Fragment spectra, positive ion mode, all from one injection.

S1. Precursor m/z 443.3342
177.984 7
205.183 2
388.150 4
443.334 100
Ion formula probably C23H48NaO6+. This scan alone may not settle the call. Observed at 6.9 min.

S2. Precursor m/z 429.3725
43.055 59 C3H7+
53.038 21 C4H5+
67.054 58 C5H7+
67.084 4
69.033 11 C4H5O+
81.069 52 C6H9+
85.100 54 C6H13+
135.080 37 C9H11O+
135.113 9
149.095 58 C10H13O+
149.153 4
159.078 6
161.096 47 C11H13O+
161.121 6
161.154 5 C9H21O2+
163.110 46
165.091 100 C10H13O2+
165.994 9
166.059 4
175.074 23
175.107 33
177.091 14 C11H13O2+
187.114 54
189.090 20 C12H13O2+
189.127 24 C13H17O+
191.108 13
259.163 19
413.344 11
424.952 6
Ion formula probably C29H49O2+. Confidence 0.84. Observed at 7.0 min.

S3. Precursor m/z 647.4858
139.039 5 C7H7O3+
223.131 11
263.160 5 C14H24NaO3+
306.254 5
394.269 10
407.277 5
507.363 18
517.385 17 C30H54NaO5+
518.394 100
519.365 15 C29H52NaO6+
519.398 12
529.383 4 C31H54NaO5+
531.397 4 C31H56NaO5+
535.394 6
547.396 10 C31H56NaO6+
559.397 82 C32H56NaO6+ loss of C5H12O
560.403 5
629.475 28 C37H66NaO6+ loss of H2O
630.485 13 C37H67NaO6+•
647.485 93 precursor
Ion formula probably C37H68NaO7+. Another ion of the same compound would help confirm this. Confidence 0.62. Observed at 7.0 min.

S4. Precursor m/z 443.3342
55.960 4
112.109 1
199.092 16 C8H16NaO4+
199.130 1 C9H20NaO3+
261.130 11 C10H22NaO6+
443.333 100 precursor
Ion formula probably C23H48NaO6+. Confidence 0.51. Observed at 7.0 min.
Structure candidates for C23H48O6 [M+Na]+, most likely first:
2-[2-[2-[2-(2-tridecoxyethoxy)ethoxy]ethoxy]ethoxy]ethanol, CCCCCCCCCCCCCOCCOCCOCCOCCOCCO, p=28%
something else, p=72%

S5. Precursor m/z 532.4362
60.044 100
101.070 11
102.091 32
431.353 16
Formula candidates: C33H58NO4+ 0.86. Under C33H58NO4+: fragments: 431.353 C28H47O3+, 102.091 C5H12NO+, 60.044 C2H6NO+. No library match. Observed at 7.0 min.

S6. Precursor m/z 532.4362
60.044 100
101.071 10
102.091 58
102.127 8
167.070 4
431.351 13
Formula candidates: C33H58NO4+ 0.87. Under C33H58NO4+: main product ions: 431.351 C28H47O3+, 167.070 C9H11O3+, 102.127 C6H16N+, 102.091 C5H12NO+, 60.044 C2H6NO+. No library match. Observed at 7.0 min.

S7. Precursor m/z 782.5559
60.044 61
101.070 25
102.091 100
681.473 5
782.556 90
Small ions: 101.070 C4H9N2O+, 60.044 C2H6NO+. No formula scored well. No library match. Observed at 7.0 min.

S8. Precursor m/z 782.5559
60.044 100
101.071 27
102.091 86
Small ions: 101.071 C4H9N2O+, 60.044 C2H6NO+. No formula scored well. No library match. Observed at 7.0 min.

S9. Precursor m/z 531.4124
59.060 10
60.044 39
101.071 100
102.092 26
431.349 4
Small ions: 102.092 C5H12NO+, 101.071 C4H9N2O+, 60.044 C2H6NO+, 59.060 C2H7N2+. No formula scored well. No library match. Observed at 7.0 min.

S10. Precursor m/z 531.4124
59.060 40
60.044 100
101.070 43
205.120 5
Small ions: 101.070 C4H9N2O+, 60.044 C2H6NO+, 59.060 C2H7N2+. No formula scored well. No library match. Observed at 7.0 min.

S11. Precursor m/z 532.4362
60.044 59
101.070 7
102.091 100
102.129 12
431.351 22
Formula candidates: C33H58NO4+ 0.78. Under C33H58NO4+: fragment formulas: 431.351 C28H47O3+, 102.129 C6H16N+, 102.091 C5H12NO+, 60.044 C2H6NO+. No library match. Observed at 7.1 min.

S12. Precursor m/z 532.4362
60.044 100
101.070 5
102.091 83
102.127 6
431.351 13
Formula candidates: C33H58NO4+ 0.87. Under C33H58NO4+: peaks explained: 431.351 C28H47O3+, 102.127 C6H16N+, 102.091 C5H12NO+, 60.044 C2H6NO+. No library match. Observed at 7.1 min.

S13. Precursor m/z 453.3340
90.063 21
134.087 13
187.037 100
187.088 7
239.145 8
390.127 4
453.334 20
Ion formula probably C23H50O6P+. This scan alone may not settle the call. Confidence 0.72. Observed at 7.1 min.
Structure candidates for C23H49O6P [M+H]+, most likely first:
CCCCCCCCCCCCCCCCCCOCC(COP(=O)(O)OC)OC, p=12%
2-(2-nonadecoxyethoxy)ethyl dihydrogen phosphate, CCCCCCCCCCCCCCCCCCCOCCOCCOP(=O)(O)O, p=6%
something else, p=82%

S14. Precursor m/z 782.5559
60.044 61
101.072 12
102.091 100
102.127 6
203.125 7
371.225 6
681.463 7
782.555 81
Small ions: 102.127 C6H16N+, 101.072 C4H9N2O+, 60.044 C2H6NO+. No formula scored well. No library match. Observed at 7.1 min.

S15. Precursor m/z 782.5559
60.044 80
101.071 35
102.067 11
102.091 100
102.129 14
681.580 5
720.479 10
Small ions: 101.071 C4H9N2O+, 60.044 C2H6NO+. No formula scored well. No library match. Observed at 7.1 min.

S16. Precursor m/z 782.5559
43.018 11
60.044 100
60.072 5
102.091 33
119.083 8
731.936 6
Small ions: 60.044 C2H6NO+, 43.018 C2H3O+. No formula scored well. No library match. Observed at 7.1 min.

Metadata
Sample origin: Thapsia garganica
Preparation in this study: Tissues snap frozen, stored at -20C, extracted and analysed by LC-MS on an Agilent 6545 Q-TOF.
Study: Thapsia Chemical Defense
Keywords: Thapsia, Chemical defense, Thapsigargin, Nortrilobolide
